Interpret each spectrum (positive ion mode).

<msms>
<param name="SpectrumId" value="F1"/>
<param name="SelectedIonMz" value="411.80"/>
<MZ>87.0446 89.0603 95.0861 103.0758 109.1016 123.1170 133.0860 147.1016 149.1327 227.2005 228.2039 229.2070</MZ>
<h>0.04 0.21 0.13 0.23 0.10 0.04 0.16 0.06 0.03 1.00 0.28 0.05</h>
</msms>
By mass alone: 109.1016 C8H13+, 103.0758 C5H11O2+, 95.0861 C7H11+, 89.0603 C4H9O2+. RT 30.3 min.

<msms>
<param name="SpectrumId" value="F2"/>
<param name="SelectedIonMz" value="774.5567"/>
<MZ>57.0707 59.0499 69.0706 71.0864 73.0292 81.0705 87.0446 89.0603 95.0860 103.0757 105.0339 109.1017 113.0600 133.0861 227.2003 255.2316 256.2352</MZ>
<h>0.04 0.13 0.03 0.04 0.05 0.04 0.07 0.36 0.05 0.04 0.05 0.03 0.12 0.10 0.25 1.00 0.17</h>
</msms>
By mass alone: 113.0600 C6H9O2+, 95.0860 C7H11+, 89.0603 C4H9O2+, 87.0446 C4H7O2+, 59.0499 C3H7O+. RT 30.2 min.

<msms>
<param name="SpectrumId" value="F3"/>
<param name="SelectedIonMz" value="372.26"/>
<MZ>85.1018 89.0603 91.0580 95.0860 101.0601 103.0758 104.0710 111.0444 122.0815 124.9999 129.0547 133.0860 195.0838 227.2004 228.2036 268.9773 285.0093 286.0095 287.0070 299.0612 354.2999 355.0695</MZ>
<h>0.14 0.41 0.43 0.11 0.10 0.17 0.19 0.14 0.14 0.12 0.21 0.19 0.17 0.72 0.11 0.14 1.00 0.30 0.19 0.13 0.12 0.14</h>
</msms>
By mass alone: 122.0815 C4H12NO3+, 111.0444 C6H7O2+, 104.0710 C4H10NO2+, 103.0758 C5H11O2+, 101.0601 C5H9O2+, 95.0860 C7H11+, 89.0603 C4H9O2+, 85.1018 C6H13+. RT 30.2 min.

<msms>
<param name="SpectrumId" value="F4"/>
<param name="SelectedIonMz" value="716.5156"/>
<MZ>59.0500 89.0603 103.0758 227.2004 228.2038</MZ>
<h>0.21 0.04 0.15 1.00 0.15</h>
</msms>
By mass alone: 103.0758 C5H11O2+, 59.0500 C3H7O+. RT 30.3 min.

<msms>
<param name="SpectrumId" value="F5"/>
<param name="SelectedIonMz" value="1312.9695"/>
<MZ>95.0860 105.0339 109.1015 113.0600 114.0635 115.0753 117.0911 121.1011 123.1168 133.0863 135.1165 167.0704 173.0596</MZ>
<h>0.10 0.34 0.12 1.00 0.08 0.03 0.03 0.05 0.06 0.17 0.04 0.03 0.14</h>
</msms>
By mass alone: 123.1168 C9H15+, 121.1011 C9H13+, 113.0600 C6H9O2+, 109.1015 C8H13+, 95.0860 C7H11+. RT 30.3 min.

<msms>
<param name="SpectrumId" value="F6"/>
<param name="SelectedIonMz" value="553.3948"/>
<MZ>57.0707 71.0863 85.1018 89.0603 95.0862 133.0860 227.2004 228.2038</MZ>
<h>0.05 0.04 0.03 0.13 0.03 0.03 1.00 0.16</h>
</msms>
By mass alone: 89.0603 C4H9O2+, 57.0707 C4H9+. RT 30.2 min.

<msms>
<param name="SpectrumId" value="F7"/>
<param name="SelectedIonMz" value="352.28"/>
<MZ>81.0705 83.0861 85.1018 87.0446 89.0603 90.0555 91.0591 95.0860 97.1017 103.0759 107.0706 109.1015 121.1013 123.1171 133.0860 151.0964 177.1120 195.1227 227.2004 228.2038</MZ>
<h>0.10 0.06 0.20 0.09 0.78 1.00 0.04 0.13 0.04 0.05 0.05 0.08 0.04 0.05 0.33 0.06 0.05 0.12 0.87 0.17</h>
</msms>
By mass alone: 123.1171 C9H15+, 109.1015 C8H13+, 95.0860 C7H11+, 90.0555 C3H8NO2+, 89.0603 C4H9O2+, 87.0446 C4H7O2+, 85.1018 C6H13+, 83.0861 C6H11+, 81.0705 C6H9+. RT 30.3 min.

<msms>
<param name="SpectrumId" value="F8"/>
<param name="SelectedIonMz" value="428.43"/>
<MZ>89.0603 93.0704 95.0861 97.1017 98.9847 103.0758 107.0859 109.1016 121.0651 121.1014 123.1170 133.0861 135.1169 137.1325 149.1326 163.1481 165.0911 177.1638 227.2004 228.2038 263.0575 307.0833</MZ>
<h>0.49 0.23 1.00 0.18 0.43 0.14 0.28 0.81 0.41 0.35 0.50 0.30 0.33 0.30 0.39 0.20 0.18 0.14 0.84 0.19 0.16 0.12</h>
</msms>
By mass alone: 163.1481 C12H19+, 149.1326 C11H17+, 137.1325 C10H17+, 135.1169 C10H15+, 123.1170 C9H15+, 121.1014 C9H13+, 121.0651 C8H9O+, 109.1016 C8H13+, 107.0859 C8H11+, 103.0758 C5H11O2+, 97.1017 C7H13+, 95.0861 C7H11+, 93.0704 C7H9+, 89.0603 C4H9O2+. RT 30.2 min.

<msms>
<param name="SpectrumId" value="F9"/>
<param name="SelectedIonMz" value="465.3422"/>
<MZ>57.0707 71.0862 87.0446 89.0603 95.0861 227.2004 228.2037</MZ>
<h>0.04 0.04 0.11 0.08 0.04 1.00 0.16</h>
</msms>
By mass alone: 89.0603 C4H9O2+, 87.0446 C4H7O2+. RT 30.2 min.

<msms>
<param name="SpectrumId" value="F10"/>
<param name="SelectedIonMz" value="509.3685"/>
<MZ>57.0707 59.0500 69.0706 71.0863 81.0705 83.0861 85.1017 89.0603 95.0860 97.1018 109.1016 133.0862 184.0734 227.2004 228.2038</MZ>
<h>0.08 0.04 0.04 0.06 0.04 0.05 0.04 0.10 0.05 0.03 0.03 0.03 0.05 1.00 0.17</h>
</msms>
By mass alone: 95.0860 C7H11+, 89.0603 C4H9O2+, 71.0863 C5H11+, 57.0707 C4H9+. RT 30.2 min.

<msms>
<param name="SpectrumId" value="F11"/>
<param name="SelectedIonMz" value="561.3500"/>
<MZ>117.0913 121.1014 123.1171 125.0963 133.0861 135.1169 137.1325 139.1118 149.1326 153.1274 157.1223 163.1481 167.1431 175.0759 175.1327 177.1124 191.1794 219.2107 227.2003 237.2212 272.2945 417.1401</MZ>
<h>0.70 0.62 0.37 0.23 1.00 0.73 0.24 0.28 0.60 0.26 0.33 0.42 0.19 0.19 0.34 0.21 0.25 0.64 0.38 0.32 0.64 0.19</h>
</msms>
By mass alone: 163.1481 C12H19+, 149.1326 C11H17+, 137.1325 C10H17+, 135.1169 C10H15+, 123.1171 C9H15+, 121.1014 C9H13+, 117.0913 C6H13O2+. RT 30.2 min.

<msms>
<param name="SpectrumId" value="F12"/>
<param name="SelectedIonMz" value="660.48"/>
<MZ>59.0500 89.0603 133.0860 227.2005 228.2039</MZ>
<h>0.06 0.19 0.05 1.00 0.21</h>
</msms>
By mass alone: 89.0603 C4H9O2+, 59.0500 C3H7O+. RT 30.3 min.

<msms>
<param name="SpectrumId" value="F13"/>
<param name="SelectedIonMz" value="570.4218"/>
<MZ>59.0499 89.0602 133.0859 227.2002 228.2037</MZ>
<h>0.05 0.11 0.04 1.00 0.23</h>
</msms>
By mass alone: 89.0602 C4H9O2+, 59.0499 C3H7O+. RT 30.2 min.

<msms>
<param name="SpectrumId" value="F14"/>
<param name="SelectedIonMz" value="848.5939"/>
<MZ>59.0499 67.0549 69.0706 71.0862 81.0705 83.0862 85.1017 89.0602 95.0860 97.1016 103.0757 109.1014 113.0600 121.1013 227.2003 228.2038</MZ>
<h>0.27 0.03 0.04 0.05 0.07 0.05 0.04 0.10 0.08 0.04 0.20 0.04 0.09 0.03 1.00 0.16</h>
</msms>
By mass alone: 113.0600 C6H9O2+, 103.0757 C5H11O2+, 95.0860 C7H11+, 89.0602 C4H9O2+, 81.0705 C6H9+, 59.0499 C3H7O+. RT 30.3 min.

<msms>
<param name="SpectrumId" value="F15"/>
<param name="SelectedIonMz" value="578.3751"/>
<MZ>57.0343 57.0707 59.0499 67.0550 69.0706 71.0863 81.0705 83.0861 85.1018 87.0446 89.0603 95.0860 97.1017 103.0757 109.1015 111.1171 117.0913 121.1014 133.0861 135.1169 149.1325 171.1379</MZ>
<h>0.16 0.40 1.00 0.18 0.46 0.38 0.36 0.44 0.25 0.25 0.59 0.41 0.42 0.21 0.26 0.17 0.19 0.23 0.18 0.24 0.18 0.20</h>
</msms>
By mass alone: 149.1325 C11H17+, 135.1169 C10H15+, 121.1014 C9H13+, 117.0913 C6H13O2+, 111.1171 C8H15+, 109.1015 C8H13+, 103.0757 C5H11O2+, 97.1017 C7H13+, 95.0860 C7H11+, 89.0603 C4H9O2+, 87.0446 C4H7O2+, 85.1018 C6H13+, 83.0861 C6H11+, 81.0705 C6H9+, 71.0863 C5H11+, 69.0706 C5H9+, 67.0550 C5H7+, 59.0499 C3H7O+, 57.0707 C4H9+, 57.0343 C3H5O+. RT 30.2 min.

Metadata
Organism: Theonella swinhoei
Mass spectrometer: Q Exactive
Preparation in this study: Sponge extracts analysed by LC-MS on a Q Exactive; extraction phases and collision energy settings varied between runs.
Title: Theonella swinhoei (white chemotype)
